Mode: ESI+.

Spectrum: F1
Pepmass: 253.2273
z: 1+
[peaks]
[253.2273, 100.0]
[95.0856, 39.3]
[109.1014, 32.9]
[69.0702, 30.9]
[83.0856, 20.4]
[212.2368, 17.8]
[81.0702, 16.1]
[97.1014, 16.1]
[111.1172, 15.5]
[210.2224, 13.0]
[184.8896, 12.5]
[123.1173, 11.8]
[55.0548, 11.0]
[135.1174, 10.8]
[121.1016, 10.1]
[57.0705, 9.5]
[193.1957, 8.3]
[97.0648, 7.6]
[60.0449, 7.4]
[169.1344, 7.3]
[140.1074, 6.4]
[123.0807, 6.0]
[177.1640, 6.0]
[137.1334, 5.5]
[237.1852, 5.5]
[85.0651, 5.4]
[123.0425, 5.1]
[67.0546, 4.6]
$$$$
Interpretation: Best ion formula, uncertain: C15H29N2O+. A better scan would help confirm this. (p = 0.81). Observed at 396 s.
Peak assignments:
- m/z 253.2273 C15H29N2O+ precursor
- m/z 210.2224 C14H28N+
- m/z 193.1957 C14H25+
- m/z 177.1640 C13H21+
- m/z 169.1344 C9H17N2O+
- m/z 140.1074 C8H14NO+
- m/z 137.1334 C10H17+
- m/z 135.1174 C10H15+
- m/z 123.1173 C9H15+
- m/z 121.1016 C9H13+
- m/z 111.1172 C8H15+
- m/z 109.1014 C8H13+
- m/z 97.1014 C7H13+
- m/z 97.0648 C6H9O+
- m/z 95.0856 C7H11+
- m/z 85.0651 C5H9O+
- m/z 83.0856 C6H11+
- m/z 81.0702 C6H9+
- m/z 69.0702 C5H9+
- m/z 67.0546 C5H7+
- m/z 60.0449 C2H6NO+
- m/z 57.0705 C4H9+
- m/z 55.0548 C4H7+

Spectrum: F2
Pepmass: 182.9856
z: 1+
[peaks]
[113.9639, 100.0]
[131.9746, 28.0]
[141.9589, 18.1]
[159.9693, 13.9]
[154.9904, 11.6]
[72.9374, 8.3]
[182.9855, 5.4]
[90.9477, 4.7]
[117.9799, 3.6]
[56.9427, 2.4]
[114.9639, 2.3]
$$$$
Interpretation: Likely inorganic or metal-containing ion. (p = 0.80). Observed at 387 s.

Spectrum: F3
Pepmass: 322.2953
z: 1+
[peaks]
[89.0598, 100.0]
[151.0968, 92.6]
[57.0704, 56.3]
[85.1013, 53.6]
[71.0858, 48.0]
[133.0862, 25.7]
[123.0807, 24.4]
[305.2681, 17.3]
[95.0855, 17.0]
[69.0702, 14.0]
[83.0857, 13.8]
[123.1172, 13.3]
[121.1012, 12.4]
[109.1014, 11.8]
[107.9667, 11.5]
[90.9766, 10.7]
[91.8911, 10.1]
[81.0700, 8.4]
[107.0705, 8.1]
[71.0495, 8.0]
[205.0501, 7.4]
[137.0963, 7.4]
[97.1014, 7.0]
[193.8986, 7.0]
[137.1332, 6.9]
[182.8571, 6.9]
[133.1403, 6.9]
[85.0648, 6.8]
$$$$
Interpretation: Tentatively 2-[2-(2-undecoxyethoxy)ethoxy]ethanol, CCCCCCCCCCCOCCOCCOCCO or a related isomer (C17H36O4, [M+NH4]+). (p = 0.68). Observed at 395 s.
Candidates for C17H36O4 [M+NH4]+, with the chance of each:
- 2-[2-(2-undecoxyethoxy)ethoxy]ethanol, CCCCCCCCCCCOCCOCCOCCO 0.68
- none of these 0.32
Peak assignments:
- m/z 305.2681 C17H37O4+
- m/z 151.0968 C6H15O4+
- m/z 137.1332 C10H17+
- m/z 137.0963 C9H13O+
- m/z 123.1172 C9H15+
- m/z 121.1012 C9H13+
- m/z 109.1014 C8H13+
- m/z 107.0705 C4H11O3+
- m/z 97.1014 C7H13+
- m/z 95.0855 C7H11+
- m/z 85.1013 C6H13+
- m/z 85.0648 C5H9O+
- m/z 83.0857 C6H11+
- m/z 81.0700 C6H9+
- m/z 71.0858 C5H11+
- m/z 71.0495 C4H7O+
- m/z 69.0702 C5H9+
- m/z 57.0704 C4H9+

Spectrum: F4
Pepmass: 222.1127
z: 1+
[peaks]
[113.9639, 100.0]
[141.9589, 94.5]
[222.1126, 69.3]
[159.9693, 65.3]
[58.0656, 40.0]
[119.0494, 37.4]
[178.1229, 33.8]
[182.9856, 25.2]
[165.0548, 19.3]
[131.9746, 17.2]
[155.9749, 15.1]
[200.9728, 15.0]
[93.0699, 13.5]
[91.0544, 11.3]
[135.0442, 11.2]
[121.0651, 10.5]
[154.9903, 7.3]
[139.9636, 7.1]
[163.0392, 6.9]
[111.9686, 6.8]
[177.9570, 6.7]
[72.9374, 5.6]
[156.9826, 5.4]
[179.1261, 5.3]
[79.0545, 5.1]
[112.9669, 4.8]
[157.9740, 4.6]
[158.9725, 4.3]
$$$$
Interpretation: Best ion formula, uncertain: C12H16NO3+. Some main peaks are unassigned, so the spectrum may be mixed. Observed at 374 s.

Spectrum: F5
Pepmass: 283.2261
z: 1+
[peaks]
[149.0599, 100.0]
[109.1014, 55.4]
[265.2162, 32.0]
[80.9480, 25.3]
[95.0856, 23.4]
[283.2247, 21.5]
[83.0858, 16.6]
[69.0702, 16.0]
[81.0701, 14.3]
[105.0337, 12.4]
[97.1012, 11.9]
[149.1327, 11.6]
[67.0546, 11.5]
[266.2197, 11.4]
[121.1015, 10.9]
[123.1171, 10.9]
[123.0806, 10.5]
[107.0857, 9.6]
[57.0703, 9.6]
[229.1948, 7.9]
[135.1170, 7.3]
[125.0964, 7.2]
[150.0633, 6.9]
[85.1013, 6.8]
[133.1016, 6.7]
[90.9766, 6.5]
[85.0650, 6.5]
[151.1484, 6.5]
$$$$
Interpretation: Likely formula C17H30O3 ([M+H]+, ion C17H31O3+). (p = 0.85). Observed at 369 s.
Peak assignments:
- m/z 283.2247 C17H31O3+ precursor
- m/z 265.2162 C17H29O2+
- m/z 229.1948 C17H25+
- m/z 151.1484 C11H19+
- m/z 149.1327 C11H17+
- m/z 135.1170 C10H15+
- m/z 133.1016 C10H13+
- m/z 125.0964 C8H13O+
- m/z 123.1171 C9H15+
- m/z 121.1015 C9H13+
- m/z 109.1014 C8H13+
- m/z 107.0857 C8H11+
- m/z 105.0337 C7H5O+
- m/z 97.1012 C7H13+
- m/z 95.0856 C7H11+
- m/z 85.1013 C6H13+
- m/z 85.0650 C5H9O+
- m/z 83.0858 C6H11+
- m/z 81.0701 C6H9+
- m/z 69.0702 C5H9+
- m/z 67.0546 C5H7+
- m/z 57.0703 C4H9+

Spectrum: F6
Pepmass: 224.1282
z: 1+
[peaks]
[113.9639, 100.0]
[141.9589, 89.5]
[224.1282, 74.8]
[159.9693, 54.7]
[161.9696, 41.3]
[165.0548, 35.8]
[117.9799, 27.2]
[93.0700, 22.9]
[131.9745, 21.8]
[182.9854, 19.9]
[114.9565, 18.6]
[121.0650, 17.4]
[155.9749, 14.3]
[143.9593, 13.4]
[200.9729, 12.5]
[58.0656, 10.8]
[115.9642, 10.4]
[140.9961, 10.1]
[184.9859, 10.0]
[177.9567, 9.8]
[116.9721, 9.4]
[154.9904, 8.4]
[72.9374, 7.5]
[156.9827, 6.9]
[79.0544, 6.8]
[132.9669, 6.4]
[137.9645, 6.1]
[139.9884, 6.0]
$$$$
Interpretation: Best ion formula, uncertain: C12H18NO3+. This spectrum alone may not be enough to confirm it. Some main peaks are unassigned, so the spectrum may be mixed. Observed at 397 s.

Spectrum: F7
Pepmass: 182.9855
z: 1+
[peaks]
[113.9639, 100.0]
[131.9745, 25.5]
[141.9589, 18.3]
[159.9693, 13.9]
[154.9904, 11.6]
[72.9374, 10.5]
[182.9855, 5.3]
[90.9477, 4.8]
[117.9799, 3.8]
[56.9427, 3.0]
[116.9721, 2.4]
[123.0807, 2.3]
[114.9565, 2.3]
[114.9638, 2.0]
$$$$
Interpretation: Likely inorganic or metal-containing ion. (p = 0.80). Observed at 398 s.

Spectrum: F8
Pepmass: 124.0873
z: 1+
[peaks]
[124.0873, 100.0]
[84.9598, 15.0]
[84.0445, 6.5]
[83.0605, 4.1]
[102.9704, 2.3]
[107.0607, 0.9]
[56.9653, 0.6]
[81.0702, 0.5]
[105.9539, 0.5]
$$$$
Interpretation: Best ion formula, uncertain: C6H10N3+. This spectrum alone may not be enough to confirm it. Observed at 369 s.

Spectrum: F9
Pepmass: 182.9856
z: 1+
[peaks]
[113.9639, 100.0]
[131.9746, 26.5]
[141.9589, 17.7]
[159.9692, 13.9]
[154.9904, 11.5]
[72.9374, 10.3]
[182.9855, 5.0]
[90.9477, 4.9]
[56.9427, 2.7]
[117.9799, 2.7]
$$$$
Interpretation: Likely inorganic or metal-containing ion. (p = 0.80). Observed at 376 s.

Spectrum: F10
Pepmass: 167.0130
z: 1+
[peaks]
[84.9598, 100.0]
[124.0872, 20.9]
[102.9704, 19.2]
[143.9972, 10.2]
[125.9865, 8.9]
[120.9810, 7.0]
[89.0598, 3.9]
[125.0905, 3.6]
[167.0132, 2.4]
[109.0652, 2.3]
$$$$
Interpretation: Probably not a sample metabolite as such: calcium adduct ion, CaC5H7N2O2+. (p = 0.89). Observed at 389 s.

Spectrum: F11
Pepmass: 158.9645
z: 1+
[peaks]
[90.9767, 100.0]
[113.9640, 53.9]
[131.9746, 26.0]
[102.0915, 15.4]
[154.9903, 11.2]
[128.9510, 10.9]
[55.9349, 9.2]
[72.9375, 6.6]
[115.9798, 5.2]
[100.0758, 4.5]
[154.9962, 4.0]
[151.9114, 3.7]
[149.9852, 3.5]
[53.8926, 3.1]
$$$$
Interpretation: Likely inorganic or metal-containing ion. (p = 0.80). Observed at 369 s.

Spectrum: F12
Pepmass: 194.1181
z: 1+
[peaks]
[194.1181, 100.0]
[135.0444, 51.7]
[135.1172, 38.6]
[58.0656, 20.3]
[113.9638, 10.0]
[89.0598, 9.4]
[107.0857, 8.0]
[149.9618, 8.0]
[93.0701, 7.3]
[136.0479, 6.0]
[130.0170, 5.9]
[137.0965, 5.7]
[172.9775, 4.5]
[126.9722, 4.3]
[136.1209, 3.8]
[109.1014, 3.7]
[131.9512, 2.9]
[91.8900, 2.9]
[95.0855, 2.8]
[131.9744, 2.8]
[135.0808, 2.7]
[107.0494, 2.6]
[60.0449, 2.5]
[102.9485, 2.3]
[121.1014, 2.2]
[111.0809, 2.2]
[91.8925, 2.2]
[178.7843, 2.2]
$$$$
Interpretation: Best ion formula, uncertain: C11H16NO2+. (p = 0.80). Observed at 375 s.
Candidates, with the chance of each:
- (3-carboxyphenyl)methyl-trimethylazanium, C[N+](C)(C)Cc1cccc(C(=O)O)c1 as [M]+ 0.30
- (4-carboxyphenyl)methyl-trimethylazanium, C[N+](C)(C)Cc1ccc(C(=O)O)cc1 as [M]+ 0.17
- 1,3-Benzodioxolylbutanamine, CCC(N)Cc1ccc2c(c1)OCO2 as [M+H]+ 0.07
- none of these 0.46
Peak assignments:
- m/z 194.1181 C11H16NO2+ precursor
- m/z 137.0965 C9H13O+
- m/z 135.1172 C10H15+
- m/z 135.0808 C9H11O+
- m/z 135.0444 C8H7O2+
- m/z 121.1014 C9H13+
- m/z 111.0809 C7H11O+
- m/z 109.1014 C8H13+
- m/z 107.0857 C8H11+
- m/z 107.0494 C7H7O+
- m/z 95.0855 C7H11+
- m/z 93.0701 C7H9+
- m/z 60.0449 C2H6NO+
- m/z 58.0656 C3H8N+

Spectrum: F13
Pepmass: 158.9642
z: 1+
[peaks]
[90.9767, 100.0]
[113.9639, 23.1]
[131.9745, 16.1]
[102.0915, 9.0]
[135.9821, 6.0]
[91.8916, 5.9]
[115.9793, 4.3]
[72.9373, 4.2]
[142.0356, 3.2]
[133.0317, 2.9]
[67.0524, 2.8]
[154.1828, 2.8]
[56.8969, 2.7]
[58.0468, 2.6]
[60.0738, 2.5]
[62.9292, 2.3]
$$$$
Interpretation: Likely inorganic or metal-containing ion. (p = 0.80). Observed at 392 s.

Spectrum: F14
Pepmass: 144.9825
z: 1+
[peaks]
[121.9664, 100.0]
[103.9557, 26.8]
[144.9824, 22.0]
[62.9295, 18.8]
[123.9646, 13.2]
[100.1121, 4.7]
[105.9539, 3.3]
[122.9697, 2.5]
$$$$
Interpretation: Likely inorganic or metal-containing ion. (p = 0.80). Observed at 401 s.

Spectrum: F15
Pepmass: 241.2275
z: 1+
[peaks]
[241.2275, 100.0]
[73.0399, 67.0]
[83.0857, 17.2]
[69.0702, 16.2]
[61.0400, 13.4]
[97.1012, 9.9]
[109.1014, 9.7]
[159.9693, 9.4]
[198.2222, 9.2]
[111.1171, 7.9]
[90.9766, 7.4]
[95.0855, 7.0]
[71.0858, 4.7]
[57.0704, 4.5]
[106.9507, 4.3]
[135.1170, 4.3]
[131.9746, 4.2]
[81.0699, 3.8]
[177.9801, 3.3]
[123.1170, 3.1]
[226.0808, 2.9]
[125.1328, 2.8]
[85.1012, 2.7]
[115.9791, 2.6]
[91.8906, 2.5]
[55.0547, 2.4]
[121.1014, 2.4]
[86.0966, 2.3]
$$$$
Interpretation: Likely formula C14H28N2O ([M+H]+, ion C14H29N2O+). (p = 0.87). Observed at 372 s.
Candidates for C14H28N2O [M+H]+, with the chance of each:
- 5,5-dipentyl-1,3-diazinan-2-one, CCCCCC1(CCCCC)CNC(=O)NC1 0.08
- 4-undecylimidazolidin-2-one, CCCCCCCCCCCC1CNC(=O)N1 0.08
- none of these 0.84
Peak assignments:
- m/z 241.2275 C14H29N2O+ precursor
- m/z 198.2222 C13H28N+
- m/z 125.1328 C9H17+
- m/z 123.1170 C9H15+
- m/z 111.1171 C8H15+
- m/z 109.1014 C8H13+
- m/z 97.1012 C7H13+
- m/z 95.0855 C7H11+
- m/z 83.0857 C6H11+
- m/z 81.0699 C6H9+
- m/z 73.0399 C2H5N2O+
- m/z 71.0858 C5H11+
- m/z 69.0702 C5H9+
- m/z 57.0704 C4H9+

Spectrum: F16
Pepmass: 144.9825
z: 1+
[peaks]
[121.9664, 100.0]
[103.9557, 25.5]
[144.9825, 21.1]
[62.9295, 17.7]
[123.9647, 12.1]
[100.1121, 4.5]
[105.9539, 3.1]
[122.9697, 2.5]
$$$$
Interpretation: Likely inorganic or metal-containing ion. (p = 0.80). Observed at 379 s.

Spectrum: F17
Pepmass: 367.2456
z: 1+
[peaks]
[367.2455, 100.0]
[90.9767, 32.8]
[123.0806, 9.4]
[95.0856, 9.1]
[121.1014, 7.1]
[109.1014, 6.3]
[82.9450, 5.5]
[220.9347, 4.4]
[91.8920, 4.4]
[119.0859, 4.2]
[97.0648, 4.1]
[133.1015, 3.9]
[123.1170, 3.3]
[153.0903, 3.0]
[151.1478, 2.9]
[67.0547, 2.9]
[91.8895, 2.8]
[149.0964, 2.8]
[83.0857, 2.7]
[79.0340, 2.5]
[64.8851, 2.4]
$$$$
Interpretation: Fragments with one fitting formula: 151.1478 C11H19+, 149.0964 C10H13O+, 133.1015 C10H13+, 123.1170 C9H15+, 121.1014 C9H13+, 119.0859 C9H11+, 109.1014 C8H13+, 97.0648 C6H9O+, 95.0856 C7H11+, 83.0857 C6H11+, 67.0547 C5H7+. Observed at 373 s.

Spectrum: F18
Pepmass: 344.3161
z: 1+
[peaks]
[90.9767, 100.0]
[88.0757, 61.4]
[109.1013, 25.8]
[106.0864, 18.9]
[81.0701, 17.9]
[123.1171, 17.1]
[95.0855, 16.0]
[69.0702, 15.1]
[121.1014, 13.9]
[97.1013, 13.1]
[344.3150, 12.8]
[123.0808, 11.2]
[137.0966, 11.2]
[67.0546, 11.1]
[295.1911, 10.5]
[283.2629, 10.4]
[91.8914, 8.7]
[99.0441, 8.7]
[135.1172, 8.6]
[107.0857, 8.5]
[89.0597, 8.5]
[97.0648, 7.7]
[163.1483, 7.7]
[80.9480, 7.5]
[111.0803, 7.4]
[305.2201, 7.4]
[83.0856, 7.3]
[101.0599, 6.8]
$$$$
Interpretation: Best ion formula, uncertain: C20H42NO3+. (p = 0.54). Observed at 370 s.
Peak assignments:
- m/z 344.3150 C20H42NO3+ precursor
- m/z 283.2629 C18H35O2+
- m/z 163.1483 C12H19+
- m/z 137.0966 C9H13O+
- m/z 135.1172 C10H15+
- m/z 123.1171 C9H15+
- m/z 121.1014 C9H13+
- m/z 111.0803 C7H11O+
- m/z 109.1013 C8H13+
- m/z 107.0857 C8H11+
- m/z 106.0864 C4H12NO2+
- m/z 101.0599 C5H9O2+
- m/z 99.0441 C5H7O2+
- m/z 97.1013 C7H13+
- m/z 97.0648 C6H9O+
- m/z 95.0855 C7H11+
- m/z 88.0757 C4H10NO+
- m/z 83.0856 C6H11+
- m/z 81.0701 C6H9+
- m/z 69.0702 C5H9+
- m/z 67.0546 C5H7+

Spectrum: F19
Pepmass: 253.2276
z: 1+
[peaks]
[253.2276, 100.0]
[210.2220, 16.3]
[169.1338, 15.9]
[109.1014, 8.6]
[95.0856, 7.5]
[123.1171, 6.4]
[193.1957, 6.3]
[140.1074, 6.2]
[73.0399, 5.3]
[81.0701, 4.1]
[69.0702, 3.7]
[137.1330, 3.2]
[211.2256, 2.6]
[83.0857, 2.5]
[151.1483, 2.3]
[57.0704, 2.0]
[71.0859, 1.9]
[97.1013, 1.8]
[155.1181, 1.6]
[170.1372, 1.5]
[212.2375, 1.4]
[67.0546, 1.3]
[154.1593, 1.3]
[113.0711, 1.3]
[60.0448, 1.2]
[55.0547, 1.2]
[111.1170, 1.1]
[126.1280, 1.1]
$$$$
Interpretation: Best ion formula, uncertain: C15H29N2O+. A better scan would help confirm this. (p = 0.79). Observed at 382 s.
Peak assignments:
- m/z 253.2276 C15H29N2O+ precursor
- m/z 210.2220 C14H28N+
- m/z 193.1957 C14H25+
- m/z 169.1338 C9H17N2O+
- m/z 155.1181 C8H15N2O+
- m/z 154.1593 C10H20N+
- m/z 151.1483 C11H19+
- m/z 140.1074 C8H14NO+
- m/z 137.1330 C10H17+
- m/z 126.1280 C8H16N+
- m/z 123.1171 C9H15+
- m/z 113.0711 C5H9N2O+
- m/z 111.1170 C8H15+
- m/z 109.1014 C8H13+
- m/z 97.1013 C7H13+
- m/z 95.0856 C7H11+
- m/z 83.0857 C6H11+
- m/z 81.0701 C6H9+
- m/z 73.0399 C2H5N2O+
- m/z 71.0859 C5H11+
- m/z 69.0702 C5H9+
- m/z 67.0546 C5H7+
- m/z 60.0448 C2H6NO+
- m/z 57.0704 C4H9+
- m/z 55.0547 C4H7+

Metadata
Mass spectrometer: Q Exactive
Run type: blank
Study: Nicotine Feeding Response Metabolomics
